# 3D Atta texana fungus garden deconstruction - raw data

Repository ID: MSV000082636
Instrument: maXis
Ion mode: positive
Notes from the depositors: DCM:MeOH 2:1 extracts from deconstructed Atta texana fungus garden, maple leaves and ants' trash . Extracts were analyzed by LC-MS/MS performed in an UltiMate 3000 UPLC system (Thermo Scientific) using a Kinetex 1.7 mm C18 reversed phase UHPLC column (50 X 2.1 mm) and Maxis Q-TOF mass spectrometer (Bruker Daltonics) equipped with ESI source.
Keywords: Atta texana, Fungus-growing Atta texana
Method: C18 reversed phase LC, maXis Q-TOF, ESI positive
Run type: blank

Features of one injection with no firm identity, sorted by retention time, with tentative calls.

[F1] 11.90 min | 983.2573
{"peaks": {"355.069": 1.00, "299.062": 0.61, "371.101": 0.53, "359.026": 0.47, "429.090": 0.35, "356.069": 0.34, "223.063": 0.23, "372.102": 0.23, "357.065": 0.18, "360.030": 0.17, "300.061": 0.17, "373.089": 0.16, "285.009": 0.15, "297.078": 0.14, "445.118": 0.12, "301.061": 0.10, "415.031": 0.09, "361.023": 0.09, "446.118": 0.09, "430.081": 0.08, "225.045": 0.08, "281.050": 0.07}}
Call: Likely siloxane background ion.

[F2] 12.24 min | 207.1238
{"peaks": {"148.086": [1.00, "C8H10N3+ (C2H5NO lost)"], "124.087": [0.40, "C6H10N3+ (C4H5NO lost)"], "165.110": 0.24, "149.095": 0.10, "149.069": 0.08, "190.096": 0.08, "151.037": 0.07, "107.069": 0.07, "165.061": 0.06, "148.112": 0.06, "175.130": 0.06, "207.125": [0.06, "C10H15N4O+ (precursor)"], "118.052": 0.05, "168.073": 0.05, "123.118": 0.05, "161.081": [0.05, "C8H9N4+ (C2H6O lost)"], "205.169": 0.05, "126.050": 0.04}}
Call: Likely formula C10H14N4O ([M+H]+, ion C10H15N4O+). This scan alone may not settle the call.

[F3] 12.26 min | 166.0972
{"peaks": {"124.087": [1.00, "C6H10N3+ (C2H2O lost)"], "125.087": 0.21, "148.086": [0.11, "C8H10N3+ (H2O lost)"], "123.092": [0.09, "C7H11N2+ (HNCO lost)"], "107.060": [0.07, "C6H7N2+ (C2H5NO lost)"], "108.064": 0.06, "164.115": 0.05, "121.074": 0.05, "103.057": 0.04, "107.078": 0.04, "134.048": 0.04, "138.115": 0.04, "148.066": 0.04, "124.049": 0.04, "164.075": 0.03, "149.108": 0.03, "136.087": 0.03, "109.099": 0.03, "138.085": 0.03, "137.081": 0.03, "122.078": 0.03, "150.088": 0.03}}
Call: Likely formula C8H11N3O ([M+H]+, ion C8H12N3O+). This scan alone may not settle the call.

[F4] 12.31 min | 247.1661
{"peaks": {"124.087": [1.00, "C6H10N3+ (C6H9N3 lost)"], "148.087": [0.29, "C8H10N3+ (C4H9N3 lost)"], "165.113": [0.10, "C8H13N4+ (C4H6N2 lost)"], "107.060": [0.09, "C6H7N2+ (C6H12N4 lost)"], "125.090": 0.08, "149.090": 0.04, "189.113": 0.03}}
Call: Best ion formula, uncertain: C12H19N6+.

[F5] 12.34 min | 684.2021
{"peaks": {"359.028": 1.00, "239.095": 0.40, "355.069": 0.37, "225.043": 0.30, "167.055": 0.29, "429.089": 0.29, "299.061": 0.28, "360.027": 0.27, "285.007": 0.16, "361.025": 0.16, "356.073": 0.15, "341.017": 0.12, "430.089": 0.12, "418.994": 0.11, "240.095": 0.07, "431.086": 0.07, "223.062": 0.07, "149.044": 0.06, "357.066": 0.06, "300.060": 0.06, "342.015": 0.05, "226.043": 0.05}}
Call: Likely siloxane background ion.

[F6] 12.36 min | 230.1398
{"peaks": {"230.139": [1.00, "C12H16N5+ (precursor)"], "124.087": [0.38, "C6H10N3+ (C6H6N2 lost)"], "148.086": [0.31, "C8H10N3+ (C4H6N2 lost)"], "149.081": [0.22, "C7H9N4+ (C5H7N lost)"], "107.060": [0.17, "C6H7N2+ (C6H9N3 lost)"], "189.112": 0.13, "172.087": [0.03, "C10H10N3+ (C2H6N2 lost)"], "214.112": 0.02, "213.108": 0.02, "174.114": 0.02, "155.056": 0.02, "157.066": 0.02, "150.087": 0.02, "119.086": [0.02, "C9H11+ (C3H5N5 lost)"], "118.967": 0.02, "125.064": 0.02, "131.057": 0.02, "140.068": 0.02, "109.077": 0.02, "171.088": 0.01, "198.088": 0.01, "98.096": 0.01}}
Call: Ion formula C12H16N5+; adduct and structure open. This scan alone may not settle the call.

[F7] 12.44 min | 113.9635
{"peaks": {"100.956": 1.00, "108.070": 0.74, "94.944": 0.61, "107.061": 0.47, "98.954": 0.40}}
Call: Likely inorganic or metal-containing ion. This scan alone may not settle the call.

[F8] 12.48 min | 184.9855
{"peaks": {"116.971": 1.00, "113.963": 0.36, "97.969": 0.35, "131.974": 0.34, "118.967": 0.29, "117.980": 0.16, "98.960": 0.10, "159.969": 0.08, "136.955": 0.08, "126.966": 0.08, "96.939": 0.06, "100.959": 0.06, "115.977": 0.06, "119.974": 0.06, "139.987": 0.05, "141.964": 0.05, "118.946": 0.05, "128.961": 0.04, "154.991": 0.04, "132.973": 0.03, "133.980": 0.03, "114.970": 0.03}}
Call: Likely inorganic or metal-containing ion.

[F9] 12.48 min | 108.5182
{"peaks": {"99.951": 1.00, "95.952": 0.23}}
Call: Likely inorganic or metal-containing ion. This scan alone may not settle the call.

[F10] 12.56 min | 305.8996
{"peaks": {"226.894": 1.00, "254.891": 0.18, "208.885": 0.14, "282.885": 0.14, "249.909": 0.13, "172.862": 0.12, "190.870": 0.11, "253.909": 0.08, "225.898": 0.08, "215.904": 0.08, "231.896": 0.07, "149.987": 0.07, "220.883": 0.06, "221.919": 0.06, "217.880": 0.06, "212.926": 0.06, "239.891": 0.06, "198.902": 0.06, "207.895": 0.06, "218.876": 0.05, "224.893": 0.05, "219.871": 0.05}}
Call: Likely inorganic or metal-containing ion.

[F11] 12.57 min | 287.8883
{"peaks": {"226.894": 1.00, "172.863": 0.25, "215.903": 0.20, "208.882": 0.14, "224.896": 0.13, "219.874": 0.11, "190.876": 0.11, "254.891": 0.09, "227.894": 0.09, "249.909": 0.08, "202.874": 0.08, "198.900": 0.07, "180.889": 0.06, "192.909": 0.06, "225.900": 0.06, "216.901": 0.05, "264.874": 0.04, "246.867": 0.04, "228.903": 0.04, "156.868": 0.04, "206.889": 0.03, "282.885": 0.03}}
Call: Likely inorganic or metal-containing ion.

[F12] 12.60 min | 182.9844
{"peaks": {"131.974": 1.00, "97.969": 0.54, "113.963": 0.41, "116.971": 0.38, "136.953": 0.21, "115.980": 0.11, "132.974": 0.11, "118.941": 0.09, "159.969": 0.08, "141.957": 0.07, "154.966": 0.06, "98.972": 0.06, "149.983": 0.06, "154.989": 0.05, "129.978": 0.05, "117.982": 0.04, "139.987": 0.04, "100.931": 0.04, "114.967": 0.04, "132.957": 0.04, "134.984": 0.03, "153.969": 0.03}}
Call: Likely inorganic or metal-containing ion.

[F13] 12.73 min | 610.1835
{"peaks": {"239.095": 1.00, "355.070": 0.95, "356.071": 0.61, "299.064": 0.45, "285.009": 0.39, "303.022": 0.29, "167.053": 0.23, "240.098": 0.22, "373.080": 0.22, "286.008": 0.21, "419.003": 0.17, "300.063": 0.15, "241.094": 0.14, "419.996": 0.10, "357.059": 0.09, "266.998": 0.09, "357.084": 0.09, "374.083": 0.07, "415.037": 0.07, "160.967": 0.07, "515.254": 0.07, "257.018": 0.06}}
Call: Likely siloxane background ion.

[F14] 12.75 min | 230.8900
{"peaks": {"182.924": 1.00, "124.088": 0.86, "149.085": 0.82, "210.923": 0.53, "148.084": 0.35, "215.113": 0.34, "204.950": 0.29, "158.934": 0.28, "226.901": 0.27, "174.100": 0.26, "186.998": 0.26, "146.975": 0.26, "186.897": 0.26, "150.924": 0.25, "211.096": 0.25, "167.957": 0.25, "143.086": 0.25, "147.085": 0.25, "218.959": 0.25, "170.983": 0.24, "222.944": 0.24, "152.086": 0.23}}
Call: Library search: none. No formula scored well. Losses from the precursor: HPO3 to 150.924.

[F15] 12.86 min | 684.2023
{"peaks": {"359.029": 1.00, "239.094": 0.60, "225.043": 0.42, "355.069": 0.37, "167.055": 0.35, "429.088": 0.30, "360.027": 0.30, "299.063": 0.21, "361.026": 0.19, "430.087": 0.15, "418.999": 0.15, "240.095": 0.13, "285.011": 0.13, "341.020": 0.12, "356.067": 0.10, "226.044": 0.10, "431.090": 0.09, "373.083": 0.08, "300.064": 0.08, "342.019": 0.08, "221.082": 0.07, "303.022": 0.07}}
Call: Likely siloxane background ion.
